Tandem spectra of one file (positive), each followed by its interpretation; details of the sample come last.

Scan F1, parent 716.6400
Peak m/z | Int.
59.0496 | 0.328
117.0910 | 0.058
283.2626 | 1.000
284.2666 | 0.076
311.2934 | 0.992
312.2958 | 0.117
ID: Tentatively CCCCCCCCCCCCCCCCCC(=O)OCCOCCOCCOCCOC(=O)CCCCCCCCCCCCCCC or a related isomer (C42H82O7, [M+NH4]+). Class: Glycerolipids. Estimated probability 0.52. Eluted at 183 s.
Ranked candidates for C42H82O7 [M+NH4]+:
- CCCCCCCCCCCCCCCCCC(=O)OCCOCCOCCOCCOC(=O)CCCCCCCCCCCCCCC (0.45)
- not listed (0.55)
Annotated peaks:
- 311.2934 C20H39O2+
- 283.2626 C18H35O2+
- 117.0910 C6H13O2+
- 59.0496 C3H7O+

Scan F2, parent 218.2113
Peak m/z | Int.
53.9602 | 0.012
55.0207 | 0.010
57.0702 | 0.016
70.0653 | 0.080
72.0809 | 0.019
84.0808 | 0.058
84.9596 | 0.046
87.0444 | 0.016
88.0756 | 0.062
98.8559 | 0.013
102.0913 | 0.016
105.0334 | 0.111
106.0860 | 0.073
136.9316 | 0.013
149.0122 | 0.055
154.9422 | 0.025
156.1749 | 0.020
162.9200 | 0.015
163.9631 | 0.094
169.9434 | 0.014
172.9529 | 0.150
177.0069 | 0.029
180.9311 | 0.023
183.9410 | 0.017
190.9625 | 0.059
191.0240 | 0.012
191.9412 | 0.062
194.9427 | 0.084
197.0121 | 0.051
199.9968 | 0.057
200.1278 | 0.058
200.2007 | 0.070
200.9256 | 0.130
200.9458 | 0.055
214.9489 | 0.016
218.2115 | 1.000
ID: Ion formula probably C12H28NO2+. Eluted at 125 s.

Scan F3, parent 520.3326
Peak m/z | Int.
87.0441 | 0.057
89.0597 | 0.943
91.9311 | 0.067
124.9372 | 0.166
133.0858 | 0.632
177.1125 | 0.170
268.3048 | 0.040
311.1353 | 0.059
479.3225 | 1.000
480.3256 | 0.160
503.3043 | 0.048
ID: Ion formula C22H50NO12+; adduct and structure open. Class: Organooxygen compounds. Estimated probability 0.96. Eluted at 167 s.
Annotated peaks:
- 503.3043 C22H47O12+ (loss of NH3)
- 177.1125 C8H17O4+
- 133.0858 C6H13O3+
- 89.0597 C4H9O2+
- 87.0441 C4H7O2+

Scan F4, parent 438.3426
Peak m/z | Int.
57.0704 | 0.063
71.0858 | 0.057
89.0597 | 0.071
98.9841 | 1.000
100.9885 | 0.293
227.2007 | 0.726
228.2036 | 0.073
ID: Ion formula C22H48NO7+; adduct and structure open. This scan alone may not settle the call. Some main peaks are unassigned, so the spectrum may be mixed. Eluted at 157 s.

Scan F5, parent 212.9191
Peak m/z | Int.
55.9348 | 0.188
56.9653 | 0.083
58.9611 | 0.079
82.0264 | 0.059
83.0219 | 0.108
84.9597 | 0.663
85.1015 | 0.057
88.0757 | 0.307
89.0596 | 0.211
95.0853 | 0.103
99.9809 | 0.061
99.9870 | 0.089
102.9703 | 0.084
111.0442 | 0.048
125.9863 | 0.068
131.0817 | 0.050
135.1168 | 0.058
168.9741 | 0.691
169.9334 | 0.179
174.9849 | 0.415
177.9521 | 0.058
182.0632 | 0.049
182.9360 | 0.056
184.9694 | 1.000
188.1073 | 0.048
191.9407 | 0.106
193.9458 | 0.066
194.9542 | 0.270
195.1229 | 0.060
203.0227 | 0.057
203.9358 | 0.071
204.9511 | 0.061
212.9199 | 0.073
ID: Likely inorganic or metal-containing ion. Estimated probability 0.80. Eluted at 74 s.

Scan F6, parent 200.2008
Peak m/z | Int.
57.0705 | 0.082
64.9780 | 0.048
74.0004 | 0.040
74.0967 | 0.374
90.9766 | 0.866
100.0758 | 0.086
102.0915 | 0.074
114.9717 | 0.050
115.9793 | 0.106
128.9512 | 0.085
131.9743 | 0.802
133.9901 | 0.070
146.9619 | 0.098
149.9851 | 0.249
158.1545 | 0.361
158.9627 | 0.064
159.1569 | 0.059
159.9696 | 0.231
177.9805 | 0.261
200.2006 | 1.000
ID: Likely formula C12H25NO ([M+H]+, ion C12H26NO+). Some main peaks are unassigned, so the spectrum may be mixed. Eluted at 151 s.

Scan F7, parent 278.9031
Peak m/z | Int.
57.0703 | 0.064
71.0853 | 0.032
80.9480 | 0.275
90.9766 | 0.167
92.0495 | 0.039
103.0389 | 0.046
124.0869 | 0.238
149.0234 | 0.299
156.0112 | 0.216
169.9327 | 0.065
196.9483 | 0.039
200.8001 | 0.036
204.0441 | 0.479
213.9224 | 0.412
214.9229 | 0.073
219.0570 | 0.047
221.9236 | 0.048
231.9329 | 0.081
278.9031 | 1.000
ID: Not annotated. Eluted at 134 s.

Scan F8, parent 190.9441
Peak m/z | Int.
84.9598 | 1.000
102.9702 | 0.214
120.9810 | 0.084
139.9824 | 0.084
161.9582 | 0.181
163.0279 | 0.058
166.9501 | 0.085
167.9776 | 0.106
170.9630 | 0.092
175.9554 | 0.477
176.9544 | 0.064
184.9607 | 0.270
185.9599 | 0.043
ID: Likely inorganic or metal-containing ion. Estimated probability 0.80. Eluted at 113 s.

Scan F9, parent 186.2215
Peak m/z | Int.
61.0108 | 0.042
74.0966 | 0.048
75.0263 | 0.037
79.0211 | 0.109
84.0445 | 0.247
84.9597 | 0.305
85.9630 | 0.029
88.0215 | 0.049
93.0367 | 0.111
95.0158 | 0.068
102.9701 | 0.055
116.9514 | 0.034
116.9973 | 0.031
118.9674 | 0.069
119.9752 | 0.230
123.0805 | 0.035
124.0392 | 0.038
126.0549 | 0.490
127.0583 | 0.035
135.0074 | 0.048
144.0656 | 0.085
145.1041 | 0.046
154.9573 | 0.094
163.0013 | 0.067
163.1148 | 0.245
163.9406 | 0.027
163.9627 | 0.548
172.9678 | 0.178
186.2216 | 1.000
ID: Ion formula probably C12H28N+. Some main peaks are unassigned, so the spectrum may be mixed. Eluted at 131 s.

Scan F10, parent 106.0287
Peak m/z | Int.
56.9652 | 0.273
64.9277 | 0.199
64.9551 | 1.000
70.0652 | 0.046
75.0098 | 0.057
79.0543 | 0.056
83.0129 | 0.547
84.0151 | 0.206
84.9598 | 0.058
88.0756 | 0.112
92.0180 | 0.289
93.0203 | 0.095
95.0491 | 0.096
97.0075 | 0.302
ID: Unassigned. Eluted at 129 s.

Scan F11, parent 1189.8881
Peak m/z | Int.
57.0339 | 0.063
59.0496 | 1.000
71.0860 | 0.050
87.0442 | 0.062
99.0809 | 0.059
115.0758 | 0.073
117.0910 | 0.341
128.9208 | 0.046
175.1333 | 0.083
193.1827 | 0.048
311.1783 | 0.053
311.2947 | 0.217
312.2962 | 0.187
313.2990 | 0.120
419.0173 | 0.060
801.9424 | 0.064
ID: No confident match or formula. Eluted at 171 s.

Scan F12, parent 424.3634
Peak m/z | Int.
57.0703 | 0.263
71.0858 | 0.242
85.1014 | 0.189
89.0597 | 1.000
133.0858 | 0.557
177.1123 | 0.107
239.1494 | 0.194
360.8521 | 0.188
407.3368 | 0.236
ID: Tentatively Laureth-5, CCCCCCCCCCCCOCCOCCOCCOCCOCCO or a related isomer (C22H46O6, [M+NH4]+). Class: Organooxygen compounds. Estimated probability 0.68. Eluted at 160 s.
Ranked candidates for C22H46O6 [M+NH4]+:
- Laureth-5, CCCCCCCCCCCCOCCOCCOCCOCCOCCO (0.68)
- CCCCCC(C)CCCCCOCCOCCOCCOCCOCCO (0.07)
- CCCCCCCCC(C)CCOCCOCCOCCOCCOCCO (0.06)
- CCCCCCC(C)CCCCOCCOCCOCCOCCOCCO (0.03)
- not listed (0.16)
Annotated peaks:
- 407.3368 C22H47O6+ (loss of NH3)
- 239.1494 C10H23O6+
- 85.1014 C6H13+
- 71.0858 C5H11+
- 57.0703 C4H9+

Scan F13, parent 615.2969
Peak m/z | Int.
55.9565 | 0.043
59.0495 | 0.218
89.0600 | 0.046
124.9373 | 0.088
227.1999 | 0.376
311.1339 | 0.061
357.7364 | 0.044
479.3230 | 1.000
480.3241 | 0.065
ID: Ion formula probably C26H51N2O10S2+. Another ion of the same compound would help confirm this. Estimated probability 0.60. Eluted at 184 s.
Annotated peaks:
- 227.1999 C14H27O2+
- 89.0600 C4H9O2+
- 59.0495 C3H7O+

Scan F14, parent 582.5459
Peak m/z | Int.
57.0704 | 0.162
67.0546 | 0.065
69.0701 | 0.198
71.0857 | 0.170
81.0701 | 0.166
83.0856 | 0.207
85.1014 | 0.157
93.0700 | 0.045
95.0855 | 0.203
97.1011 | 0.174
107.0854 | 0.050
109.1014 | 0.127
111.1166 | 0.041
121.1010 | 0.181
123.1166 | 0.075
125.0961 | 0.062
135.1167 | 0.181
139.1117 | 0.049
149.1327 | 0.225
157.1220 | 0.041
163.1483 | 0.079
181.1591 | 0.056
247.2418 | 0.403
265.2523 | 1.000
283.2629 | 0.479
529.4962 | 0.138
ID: Tentatively 7-[(Z)-icos-11-enoyl]oxyhexadecanoic acid, CCCCCCCCC=CCCCCCCCCCC(=O)OC(CCCCCCCCC)CCCCCC(=O)O or a related isomer (C36H68O4, [M+NH4]+). Class: Fatty Acyls. Estimated probability 0.51. Eluted at 185 s.
Annotated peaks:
- 529.4962 C36H65O2+ (loss of 2 H2O + NH3)
- 283.2629 C18H35O2+
- 265.2523 C18H33O+
- 247.2418 C18H31+
- 181.1591 C12H21O+
- 163.1483 C12H19+
- 157.1220 C9H17O2+
- 149.1327 C11H17+
- 139.1117 C9H15O+
- 135.1167 C10H15+
- 125.0961 C8H13O+
- 123.1166 C9H15+
- 121.1010 C9H13+
- 111.1166 C8H15+
- 109.1014 C8H13+
- 107.0854 C8H11+
- 97.1011 C7H13+
- 95.0855 C7H11+
- 93.0700 C7H9+
- 85.1014 C6H13+
- 83.0856 C6H11+
- 81.0701 C6H9+
- 71.0857 C5H11+
- 69.0701 C5H9+
- 67.0546 C5H7+
- 57.0704 C4H9+

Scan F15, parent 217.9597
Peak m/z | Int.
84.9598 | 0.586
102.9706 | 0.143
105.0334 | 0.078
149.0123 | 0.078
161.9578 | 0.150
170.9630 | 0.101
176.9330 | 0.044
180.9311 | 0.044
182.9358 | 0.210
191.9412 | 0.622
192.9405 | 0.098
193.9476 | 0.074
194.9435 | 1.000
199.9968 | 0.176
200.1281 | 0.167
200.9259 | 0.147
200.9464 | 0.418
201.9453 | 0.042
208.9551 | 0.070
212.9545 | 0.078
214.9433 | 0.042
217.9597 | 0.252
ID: Likely inorganic or metal-containing ion. Estimated probability 0.80. Eluted at 108 s.

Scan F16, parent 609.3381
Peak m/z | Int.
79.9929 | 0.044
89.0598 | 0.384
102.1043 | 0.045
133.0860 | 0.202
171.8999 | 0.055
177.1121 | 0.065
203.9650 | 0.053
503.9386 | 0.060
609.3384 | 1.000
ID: Unassigned. Eluted at 117 s.

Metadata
Acquired on: Q Exactive
Study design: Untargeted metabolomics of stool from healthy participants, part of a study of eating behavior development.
Run type: blank
Method: C18 RP-UHPLC, Q Exactive, positive mode
Study: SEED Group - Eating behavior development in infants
